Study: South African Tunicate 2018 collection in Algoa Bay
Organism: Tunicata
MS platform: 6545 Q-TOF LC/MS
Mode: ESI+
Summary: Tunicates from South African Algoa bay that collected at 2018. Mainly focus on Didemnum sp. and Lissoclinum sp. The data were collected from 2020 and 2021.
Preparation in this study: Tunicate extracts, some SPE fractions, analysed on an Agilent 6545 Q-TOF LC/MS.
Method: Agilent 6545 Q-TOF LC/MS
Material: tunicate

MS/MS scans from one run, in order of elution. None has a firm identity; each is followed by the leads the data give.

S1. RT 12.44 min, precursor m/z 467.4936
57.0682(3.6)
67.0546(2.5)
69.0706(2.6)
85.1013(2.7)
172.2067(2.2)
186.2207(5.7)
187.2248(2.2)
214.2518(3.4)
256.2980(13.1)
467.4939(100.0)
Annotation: Composition C30H63N2O+; not identified further. This scan alone may not settle the call.

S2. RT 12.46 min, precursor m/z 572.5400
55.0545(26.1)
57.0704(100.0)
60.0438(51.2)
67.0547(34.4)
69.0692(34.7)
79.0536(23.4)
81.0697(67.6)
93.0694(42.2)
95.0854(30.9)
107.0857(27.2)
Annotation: Ion formula probably C38H70NO2+. This scan alone may not settle the call.

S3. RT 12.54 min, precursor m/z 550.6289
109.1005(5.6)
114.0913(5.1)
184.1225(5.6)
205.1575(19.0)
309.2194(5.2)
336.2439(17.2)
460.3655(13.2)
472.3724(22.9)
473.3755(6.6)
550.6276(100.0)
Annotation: Ion formula probably C38H80N+.

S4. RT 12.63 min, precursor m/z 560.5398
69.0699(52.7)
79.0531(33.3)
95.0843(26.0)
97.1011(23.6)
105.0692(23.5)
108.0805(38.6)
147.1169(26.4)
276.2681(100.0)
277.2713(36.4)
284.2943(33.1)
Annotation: Likely formula C37H71NO3 ([M+H-H2O]+, ion C37H70NO2+).

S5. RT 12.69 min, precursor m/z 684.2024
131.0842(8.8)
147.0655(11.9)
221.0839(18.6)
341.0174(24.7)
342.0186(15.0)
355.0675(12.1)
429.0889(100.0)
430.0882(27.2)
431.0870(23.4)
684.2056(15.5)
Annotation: Likely siloxane background ion. This scan alone may not settle the call.

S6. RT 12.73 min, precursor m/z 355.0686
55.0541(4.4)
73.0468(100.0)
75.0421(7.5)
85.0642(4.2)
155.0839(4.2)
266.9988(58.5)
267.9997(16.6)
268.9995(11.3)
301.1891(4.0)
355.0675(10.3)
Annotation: Likely siloxane background ion.

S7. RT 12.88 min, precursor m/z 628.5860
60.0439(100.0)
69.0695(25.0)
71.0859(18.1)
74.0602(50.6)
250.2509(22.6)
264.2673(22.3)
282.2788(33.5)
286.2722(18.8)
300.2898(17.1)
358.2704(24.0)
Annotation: Fragments: 286.2722 C17H36NO2+, 282.2788 C18H36NO+, 264.2673 C18H34N+, 74.0602 C3H8NO+, 69.0695 C5H9+, 60.0439 C2H6NO+. Tentatively the lipid Cer 38:0;O4 (C38H77NO5, [M+H]+).

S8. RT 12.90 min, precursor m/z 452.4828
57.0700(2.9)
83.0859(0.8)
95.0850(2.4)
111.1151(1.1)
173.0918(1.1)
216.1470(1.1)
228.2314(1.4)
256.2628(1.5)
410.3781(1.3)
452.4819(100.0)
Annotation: Ion formula probably C30H62NO+.

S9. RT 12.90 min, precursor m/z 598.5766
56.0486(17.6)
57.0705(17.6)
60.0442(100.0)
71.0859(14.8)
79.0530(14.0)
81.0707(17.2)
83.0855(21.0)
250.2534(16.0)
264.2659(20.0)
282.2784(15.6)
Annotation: Assigned ions: 83.0855 C6H11+, 60.0442 C2H6NO+. Tentatively the lipid Cer 37:0;O3 (C37H75NO4, [M+H]+).

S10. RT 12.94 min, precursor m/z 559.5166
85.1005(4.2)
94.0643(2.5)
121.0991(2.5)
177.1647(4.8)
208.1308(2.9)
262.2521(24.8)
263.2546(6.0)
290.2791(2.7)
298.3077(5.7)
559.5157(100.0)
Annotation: [M+Na]+ of C34H68N2O2; a weak lead is N-[2-(hexadecanoylamino)ethyl]hexadecanamide, CCCCCCCCCCCCCCCC(=O)NCCNC(=O)CCCCCCCCCCCCCCC or something close to it. Class: Fatty Acyls. This ion alone may not settle the call.

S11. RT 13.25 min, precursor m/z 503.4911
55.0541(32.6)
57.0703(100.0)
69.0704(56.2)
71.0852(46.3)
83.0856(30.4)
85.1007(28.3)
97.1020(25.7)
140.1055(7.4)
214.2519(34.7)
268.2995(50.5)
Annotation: Ion formula probably C31H64N2NaO+. This ion alone may not settle the call.

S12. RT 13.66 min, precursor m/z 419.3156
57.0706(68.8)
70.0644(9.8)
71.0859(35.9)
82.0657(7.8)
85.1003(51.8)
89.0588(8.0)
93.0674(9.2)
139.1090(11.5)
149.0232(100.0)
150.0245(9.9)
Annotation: By mass alone: 85.1003 C6H13+, 71.0859 C5H11+, 57.0706 C4H9+. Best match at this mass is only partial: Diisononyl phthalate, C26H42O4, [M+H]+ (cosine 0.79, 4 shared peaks).

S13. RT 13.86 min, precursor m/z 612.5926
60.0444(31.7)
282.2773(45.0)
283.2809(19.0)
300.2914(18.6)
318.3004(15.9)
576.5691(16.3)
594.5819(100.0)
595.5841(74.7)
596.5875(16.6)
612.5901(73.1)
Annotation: Mass differences fit H2O to 594.5819, 2 H2O to 576.5691. Ion formula probably C38H78NO4+. This scan alone may not settle the call.

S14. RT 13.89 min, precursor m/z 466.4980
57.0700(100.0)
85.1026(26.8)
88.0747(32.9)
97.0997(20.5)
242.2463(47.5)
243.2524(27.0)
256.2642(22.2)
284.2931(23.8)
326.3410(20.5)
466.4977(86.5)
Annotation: Ion formula probably C31H64NO+.
Structure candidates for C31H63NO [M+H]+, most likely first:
hentriacontanamide, CCCCCCCCCCCCCCCCCCCCCCCCCCCCCCC(N)=O, p=0.19
N-hentriacontan-16-ylidenehydroxylamine, CCCCCCCCCCCCCCCC(CCCCCCCCCCCCCCC)=NO, p=0.05
something else, p=0.76

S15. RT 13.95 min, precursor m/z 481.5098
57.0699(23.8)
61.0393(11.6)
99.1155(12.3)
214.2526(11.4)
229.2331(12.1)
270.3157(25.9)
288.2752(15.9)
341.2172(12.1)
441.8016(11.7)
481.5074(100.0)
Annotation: Composition C31H65N2O+; not identified further. This scan alone may not settle the call.

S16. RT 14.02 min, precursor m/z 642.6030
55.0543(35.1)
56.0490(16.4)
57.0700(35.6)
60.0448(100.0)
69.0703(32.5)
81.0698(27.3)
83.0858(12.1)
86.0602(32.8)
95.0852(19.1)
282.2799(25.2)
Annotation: Ion formula probably C39H80NO5+.

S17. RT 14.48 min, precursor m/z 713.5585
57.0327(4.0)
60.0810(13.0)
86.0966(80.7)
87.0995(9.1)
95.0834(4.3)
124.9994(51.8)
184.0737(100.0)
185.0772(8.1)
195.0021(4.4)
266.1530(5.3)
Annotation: Ion formula probably C40H78N2O6P+.

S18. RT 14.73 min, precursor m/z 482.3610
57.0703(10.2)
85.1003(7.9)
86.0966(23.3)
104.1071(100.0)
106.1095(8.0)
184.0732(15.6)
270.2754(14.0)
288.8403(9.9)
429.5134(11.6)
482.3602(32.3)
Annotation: Likely the lipid LPC O-16:0 (C24H52NO6P, [M+H]+).

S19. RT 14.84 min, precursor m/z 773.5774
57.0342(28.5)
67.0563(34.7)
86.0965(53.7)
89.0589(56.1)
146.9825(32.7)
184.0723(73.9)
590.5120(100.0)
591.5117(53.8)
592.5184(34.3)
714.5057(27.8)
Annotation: Mass differences fit C3H9N to 714.5057. Likely formula C40H83N2O8P ([M+Na]+, ion C40H83N2NaO8P+). This scan alone may not settle the call.

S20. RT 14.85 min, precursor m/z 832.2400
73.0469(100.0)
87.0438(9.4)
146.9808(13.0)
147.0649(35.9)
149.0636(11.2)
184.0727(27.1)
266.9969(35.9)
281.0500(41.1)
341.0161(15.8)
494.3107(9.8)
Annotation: Likely siloxane background ion. This scan alone may not settle the call.

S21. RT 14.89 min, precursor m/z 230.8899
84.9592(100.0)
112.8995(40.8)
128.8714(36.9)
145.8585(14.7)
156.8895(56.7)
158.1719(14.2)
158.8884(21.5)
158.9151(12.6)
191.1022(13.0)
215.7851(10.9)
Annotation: Likely inorganic or metal-containing ion. This scan alone may not settle the call.

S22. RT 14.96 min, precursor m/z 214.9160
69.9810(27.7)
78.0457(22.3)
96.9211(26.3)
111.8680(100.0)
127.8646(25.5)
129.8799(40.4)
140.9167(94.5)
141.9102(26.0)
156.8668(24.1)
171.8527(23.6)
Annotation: Likely inorganic or metal-containing ion.

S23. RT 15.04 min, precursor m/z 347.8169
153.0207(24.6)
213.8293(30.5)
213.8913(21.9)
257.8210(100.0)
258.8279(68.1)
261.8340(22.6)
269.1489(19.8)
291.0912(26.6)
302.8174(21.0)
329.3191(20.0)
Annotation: Likely inorganic or metal-containing ion.

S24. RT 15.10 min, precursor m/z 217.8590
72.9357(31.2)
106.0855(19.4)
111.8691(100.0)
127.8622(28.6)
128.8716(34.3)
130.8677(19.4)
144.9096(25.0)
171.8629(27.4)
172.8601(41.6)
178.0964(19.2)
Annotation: Likely inorganic or metal-containing ion.

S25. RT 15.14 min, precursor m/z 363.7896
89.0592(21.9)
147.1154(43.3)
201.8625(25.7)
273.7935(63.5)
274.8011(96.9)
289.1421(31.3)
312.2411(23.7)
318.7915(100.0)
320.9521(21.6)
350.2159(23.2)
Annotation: Likely inorganic or metal-containing ion.

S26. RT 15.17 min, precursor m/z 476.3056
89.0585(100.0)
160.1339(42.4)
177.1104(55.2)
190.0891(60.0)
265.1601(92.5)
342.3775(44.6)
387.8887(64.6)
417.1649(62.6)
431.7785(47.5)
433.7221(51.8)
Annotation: Ion formula probably C20H46NO11+. This scan alone may not settle the call. Some main peaks are unassigned, so the spectrum may be mixed.

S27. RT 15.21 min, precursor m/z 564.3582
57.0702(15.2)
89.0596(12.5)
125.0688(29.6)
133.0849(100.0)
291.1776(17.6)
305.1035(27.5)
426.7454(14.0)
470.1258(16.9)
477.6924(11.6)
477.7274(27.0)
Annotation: Ion formula probably C24H54NO13+. This scan alone may not settle the call.

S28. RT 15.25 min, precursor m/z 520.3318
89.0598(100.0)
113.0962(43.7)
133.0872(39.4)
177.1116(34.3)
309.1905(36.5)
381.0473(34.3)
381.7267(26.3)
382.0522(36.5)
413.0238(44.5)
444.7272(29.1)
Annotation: Fragments: 177.1116 C8H17O4+, 113.0962 C7H13O+, 89.0598 C4H9O2+. [M+NH4]+ of C22H46O12, probably undecaethylene glycol, OCCOCCOCCOCCOCCOCCOCCOCCOCCOCCOCCO. Some main peaks are unassigned, so the spectrum may be mixed.

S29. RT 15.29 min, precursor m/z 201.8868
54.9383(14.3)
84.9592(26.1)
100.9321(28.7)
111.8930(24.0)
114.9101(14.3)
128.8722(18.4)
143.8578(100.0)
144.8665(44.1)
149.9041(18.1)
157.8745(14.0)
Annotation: Likely inorganic or metal-containing ion.

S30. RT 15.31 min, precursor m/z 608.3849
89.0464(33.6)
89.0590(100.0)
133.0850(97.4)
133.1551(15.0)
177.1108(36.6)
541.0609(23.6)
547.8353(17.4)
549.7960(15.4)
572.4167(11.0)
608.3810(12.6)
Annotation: Ion formula probably C26H58NO14+. This scan alone may not settle the call.

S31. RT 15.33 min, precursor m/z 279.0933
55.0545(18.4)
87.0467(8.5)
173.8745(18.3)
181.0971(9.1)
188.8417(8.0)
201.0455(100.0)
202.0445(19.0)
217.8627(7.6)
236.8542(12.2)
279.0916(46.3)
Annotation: Mass differences fit C6H6 to 201.0455. [M+H]+ of C18H15OP, probably Triphenylphosphine oxide, O=P(c1ccccc1)(c1ccccc1)c1ccccc1. Class: Benzene and substituted derivatives.
Structure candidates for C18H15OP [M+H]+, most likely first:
Triphenylphosphine oxide, O=P(c1ccccc1)(c1ccccc1)c1ccccc1, p=0.84
something else, p=0.16

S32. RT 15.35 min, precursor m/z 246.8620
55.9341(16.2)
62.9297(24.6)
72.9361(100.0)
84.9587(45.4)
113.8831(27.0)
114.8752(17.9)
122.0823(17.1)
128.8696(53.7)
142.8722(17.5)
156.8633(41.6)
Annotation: Likely inorganic or metal-containing ion.

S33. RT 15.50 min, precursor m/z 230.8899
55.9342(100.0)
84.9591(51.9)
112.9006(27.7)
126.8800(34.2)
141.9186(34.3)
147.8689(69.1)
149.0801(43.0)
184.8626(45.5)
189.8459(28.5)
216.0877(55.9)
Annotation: Ion formula probably C4HBrNaO5+. This scan alone may not settle the call. Some main peaks are unassigned, so the spectrum may be mixed.
